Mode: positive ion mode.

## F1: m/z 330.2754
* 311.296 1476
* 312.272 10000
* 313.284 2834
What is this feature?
The ion is C20H37NNaO+. Another ion of the same compound would help confirm this. Some main peaks are unassigned, so the spectrum may be mixed. Elutes at 27.8 min.

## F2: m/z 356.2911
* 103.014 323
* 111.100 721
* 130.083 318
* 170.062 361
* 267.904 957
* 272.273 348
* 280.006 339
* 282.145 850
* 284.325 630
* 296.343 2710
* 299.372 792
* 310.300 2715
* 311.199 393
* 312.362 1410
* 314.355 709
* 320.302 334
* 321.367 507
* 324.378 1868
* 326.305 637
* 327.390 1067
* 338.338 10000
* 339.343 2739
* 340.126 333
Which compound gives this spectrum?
Ion formula probably C22H39NNaO+. Another ion of the same compound would help confirm this. Some main peaks are unassigned, so the spectrum may be mixed. Elutes at 27.8 min.

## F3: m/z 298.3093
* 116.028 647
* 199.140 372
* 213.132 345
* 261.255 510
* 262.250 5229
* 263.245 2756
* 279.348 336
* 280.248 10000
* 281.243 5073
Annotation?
Ion formula probably C19H40NO+. Some main peaks are unassigned, so the spectrum may be mixed. Elutes at 27.8 min.

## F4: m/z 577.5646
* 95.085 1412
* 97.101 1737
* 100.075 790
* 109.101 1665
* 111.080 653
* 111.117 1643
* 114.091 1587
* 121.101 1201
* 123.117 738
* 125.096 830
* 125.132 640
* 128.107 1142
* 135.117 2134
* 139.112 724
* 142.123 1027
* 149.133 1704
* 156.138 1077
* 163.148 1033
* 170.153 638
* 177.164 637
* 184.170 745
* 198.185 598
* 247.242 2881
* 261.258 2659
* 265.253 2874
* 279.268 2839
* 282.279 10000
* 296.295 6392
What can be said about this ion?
Tentative formulas, best first: C37H73N2O2+ (score 0.50, explains 100%). By mass alone: 163.148 C12H19+, 156.138 C9H18NO+, 149.133 C11H17+, 142.123 C8H16NO+, 139.112 C9H15O+, 135.117 C10H15+, 128.107 C7H14NO+, 125.132 C9H17+, 125.096 C8H13O+, 123.117 C9H15+, 121.101 C9H13+, 111.117 C8H15+, 109.101 C8H13+, 97.101 C7H13+, 95.085 C7H11+. Elutes at 27.8 min.

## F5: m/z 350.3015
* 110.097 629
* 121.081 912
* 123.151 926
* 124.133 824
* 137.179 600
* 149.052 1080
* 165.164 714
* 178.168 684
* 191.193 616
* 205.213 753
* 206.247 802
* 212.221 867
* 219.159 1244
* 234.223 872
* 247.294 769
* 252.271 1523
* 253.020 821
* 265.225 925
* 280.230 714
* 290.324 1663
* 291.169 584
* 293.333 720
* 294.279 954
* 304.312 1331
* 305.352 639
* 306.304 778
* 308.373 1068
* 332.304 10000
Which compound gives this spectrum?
The ion is C20H41NNaO2+. Another ion of the same compound would help confirm this. Elutes at 27.8 min.

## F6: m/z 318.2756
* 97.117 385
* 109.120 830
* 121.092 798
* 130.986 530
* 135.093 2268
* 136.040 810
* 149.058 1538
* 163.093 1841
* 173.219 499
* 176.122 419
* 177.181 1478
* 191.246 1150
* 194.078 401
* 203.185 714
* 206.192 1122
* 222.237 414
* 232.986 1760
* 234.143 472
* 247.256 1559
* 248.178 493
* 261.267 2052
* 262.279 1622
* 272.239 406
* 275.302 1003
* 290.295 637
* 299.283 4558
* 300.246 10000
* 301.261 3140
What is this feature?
Ion formula probably C19H37NNaO+. Another ion of the same compound would help confirm this. Some main peaks are unassigned, so the spectrum may be mixed. Elutes at 27.9 min.

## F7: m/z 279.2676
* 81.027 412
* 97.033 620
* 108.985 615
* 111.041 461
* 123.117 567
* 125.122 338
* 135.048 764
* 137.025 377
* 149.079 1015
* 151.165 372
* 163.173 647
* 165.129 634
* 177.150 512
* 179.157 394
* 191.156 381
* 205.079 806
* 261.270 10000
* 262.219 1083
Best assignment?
The ion is C19H35O+. A better scan would help confirm this. Some main peaks are unassigned, so the spectrum may be mixed. Elutes at 28.0 min.

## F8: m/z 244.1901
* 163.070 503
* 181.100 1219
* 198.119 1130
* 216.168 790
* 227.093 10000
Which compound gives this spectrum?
The ion is C13H26NO3+. A better scan would help confirm this. Some main peaks are unassigned, so the spectrum may be mixed. Elutes at 28.0 min.

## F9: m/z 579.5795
* 261.284 385
* 279.254 521
* 282.268 2303
* 283.251 2593
* 284.271 9463
* 296.294 10000 (C19H38NO+)
* 297.271 2432
* 298.292 5522
* 561.520 607
Annotation?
[M+H]+ of C37H74N2O2; a weak lead is N-[(octadecanoylamino)methyl]octadecanamide, CCCCCCCCCCCCCCCCCC(=O)NCNC(=O)CCCCCCCCCCCCCCCCC or something close to it. Elutes at 28.0 min.
Structure candidates for C37H74N2O2 [M+H]+, most likely first: N-[(octadecanoylamino)methyl]octadecanamide, CCCCCCCCCCCCCCCCCC(=O)NCNC(=O)CCCCCCCCCCCCCCCCC, p=56%; none of these, p=44%

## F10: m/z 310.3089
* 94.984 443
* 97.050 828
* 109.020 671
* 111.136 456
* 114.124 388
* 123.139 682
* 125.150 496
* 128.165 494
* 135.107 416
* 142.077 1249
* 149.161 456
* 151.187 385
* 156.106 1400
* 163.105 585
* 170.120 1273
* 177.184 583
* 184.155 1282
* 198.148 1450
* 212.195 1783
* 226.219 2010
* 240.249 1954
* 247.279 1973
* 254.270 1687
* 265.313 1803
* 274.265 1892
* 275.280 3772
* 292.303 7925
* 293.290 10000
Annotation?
Ion formula probably C20H40NO+. Some main peaks are unassigned, so the spectrum may be mixed. Elutes at 28.1 min.

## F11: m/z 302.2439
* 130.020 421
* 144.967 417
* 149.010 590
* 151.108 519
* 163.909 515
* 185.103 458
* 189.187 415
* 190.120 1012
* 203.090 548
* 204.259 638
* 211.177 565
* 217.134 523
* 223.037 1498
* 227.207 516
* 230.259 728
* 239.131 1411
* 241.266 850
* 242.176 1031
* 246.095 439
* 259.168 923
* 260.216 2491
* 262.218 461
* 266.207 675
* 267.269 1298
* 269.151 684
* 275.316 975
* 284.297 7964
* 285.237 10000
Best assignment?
The ion is C18H33NNaO+. Another ion of the same compound would help confirm this. Some main peaks are unassigned, so the spectrum may be mixed. Elutes at 28.1 min.

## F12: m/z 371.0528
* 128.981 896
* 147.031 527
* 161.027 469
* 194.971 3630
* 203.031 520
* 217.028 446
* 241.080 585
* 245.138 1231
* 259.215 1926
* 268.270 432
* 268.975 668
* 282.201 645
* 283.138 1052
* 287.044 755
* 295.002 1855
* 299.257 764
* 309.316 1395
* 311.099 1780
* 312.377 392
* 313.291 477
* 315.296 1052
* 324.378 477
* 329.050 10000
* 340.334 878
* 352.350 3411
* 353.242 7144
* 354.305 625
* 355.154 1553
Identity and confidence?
Reads as metal adduct ion. A better scan would help confirm this. Elutes at 28.1 min.

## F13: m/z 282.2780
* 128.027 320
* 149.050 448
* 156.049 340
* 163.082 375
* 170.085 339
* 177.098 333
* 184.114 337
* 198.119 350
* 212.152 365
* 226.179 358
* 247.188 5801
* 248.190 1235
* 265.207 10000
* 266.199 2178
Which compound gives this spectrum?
Ion formula probably C18H36NO+. Some main peaks are unassigned, so the spectrum may be mixed. Elutes at 28.2 min.

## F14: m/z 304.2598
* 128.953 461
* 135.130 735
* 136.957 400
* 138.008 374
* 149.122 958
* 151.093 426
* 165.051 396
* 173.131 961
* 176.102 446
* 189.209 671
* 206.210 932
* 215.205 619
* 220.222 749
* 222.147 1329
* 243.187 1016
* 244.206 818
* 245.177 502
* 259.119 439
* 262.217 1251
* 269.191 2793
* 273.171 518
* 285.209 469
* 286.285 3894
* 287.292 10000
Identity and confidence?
Ion formula probably C18H35NNaO+. Another ion of the same compound would help confirm this. Some main peaks are unassigned, so the spectrum may be mixed. Elutes at 28.2 min.

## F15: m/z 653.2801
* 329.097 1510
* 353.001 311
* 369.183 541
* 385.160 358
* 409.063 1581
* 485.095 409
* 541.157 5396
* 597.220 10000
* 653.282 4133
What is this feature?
Tentative formulas, best first: C36H40F3N2O6+ (score 0.38, explains 96%). Precursor loses C4H8 to 597.220. Elutes at 28.2 min.

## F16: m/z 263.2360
* 93.070 194 (C7H9+ loss of C11H22O)
* 95.085 1337 (C7H11+ loss of C11H20O)
* 97.101 127 (C7H13+ loss of C11H18O)
* 99.080 143 (C6H11O+ loss of C12H20)
* 105.069 109 (C8H9+ loss of C10H22O)
* 107.085 260 (C8H11+ loss of C10H20O)
* 109.101 1337 (C8H13+ loss of C10H18O)
* 113.096 158 (C7H13O+ loss of C11H18)
* 119.085 181 (C9H11+ loss of C9H20O)
* 121.101 450 (C9H13+ loss of C9H18O)
* 123.117 867 (C9H15+ loss of C9H16O)
* 133.101 370 (C10H13+ loss of C8H18O)
* 135.117 449 (C10H15+ loss of C8H16O)
* 137.096 96 (C9H13O+ loss of C9H18)
* 137.132 510 (C10H17+ loss of C8H14O)
* 147.117 388 (C11H15+ loss of C7H16O)
* 149.132 450 (C11H17+ loss of C7H14O)
* 151.148 363 (C11H19+ loss of C7H12O)
* 161.132 421 (C12H17+ loss of C6H14O)
* 163.148 420 (C12H19+ loss of C6H12O)
* 165.164 370 (C12H21+ loss of C6H10O)
* 175.148 367 (C13H19+ loss of C5H12O)
* 177.164 142 (C13H21+ loss of C5H10O)
* 179.179 156 (C13H23+ loss of C5H8O)
* 189.164 241 (C14H21+ loss of C4H10O)
* 193.159 111 (C13H21O+ loss of C5H10)
* 245.226 2379 (C18H29+ loss of H2O)
* 263.237 10000 (precursor)
Which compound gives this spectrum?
The ion is C18H31O+. Elutes at 28.2 min.

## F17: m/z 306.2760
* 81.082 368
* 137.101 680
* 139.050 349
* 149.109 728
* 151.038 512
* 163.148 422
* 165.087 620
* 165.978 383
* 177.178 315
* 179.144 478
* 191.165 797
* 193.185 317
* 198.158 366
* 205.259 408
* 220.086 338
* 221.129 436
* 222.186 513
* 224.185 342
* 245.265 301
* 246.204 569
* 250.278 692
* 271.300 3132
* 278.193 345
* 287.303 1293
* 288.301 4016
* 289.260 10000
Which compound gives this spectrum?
Ion formula probably C18H37NNaO+. Another ion of the same compound would help confirm this. Some main peaks are unassigned, so the spectrum may be mixed. Elutes at 28.2 min.

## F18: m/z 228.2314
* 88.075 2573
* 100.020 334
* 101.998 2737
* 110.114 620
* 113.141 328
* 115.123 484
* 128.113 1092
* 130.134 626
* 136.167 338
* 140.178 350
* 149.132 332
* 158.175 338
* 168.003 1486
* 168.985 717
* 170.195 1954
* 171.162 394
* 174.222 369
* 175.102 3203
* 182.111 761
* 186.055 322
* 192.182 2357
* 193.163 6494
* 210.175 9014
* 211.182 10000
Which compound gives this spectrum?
Ion formula probably C14H30NO+. Some main peaks are unassigned, so the spectrum may be mixed. Elutes at 28.3 min.

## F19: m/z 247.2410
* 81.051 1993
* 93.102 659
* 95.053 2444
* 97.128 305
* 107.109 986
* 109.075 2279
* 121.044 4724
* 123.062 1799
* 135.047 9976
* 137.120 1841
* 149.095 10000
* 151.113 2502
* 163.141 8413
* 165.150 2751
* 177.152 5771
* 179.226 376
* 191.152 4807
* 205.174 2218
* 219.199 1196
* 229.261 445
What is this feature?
Ion formula probably C18H31+. Some main peaks are unassigned, so the spectrum may be mixed. Elutes at 28.3 min.

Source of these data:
Species: Homo sapiens
Instrument: LTQ Orbitrap Velos
Study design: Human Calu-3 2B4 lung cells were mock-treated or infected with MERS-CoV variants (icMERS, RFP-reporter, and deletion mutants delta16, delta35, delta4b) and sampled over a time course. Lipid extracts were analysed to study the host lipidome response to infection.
This injection: treatment: MERS-CoV expressing RFP infection; time: 18 hours; method: lipidomics, positive mode; material: Calu-3 2B4 cells
Project: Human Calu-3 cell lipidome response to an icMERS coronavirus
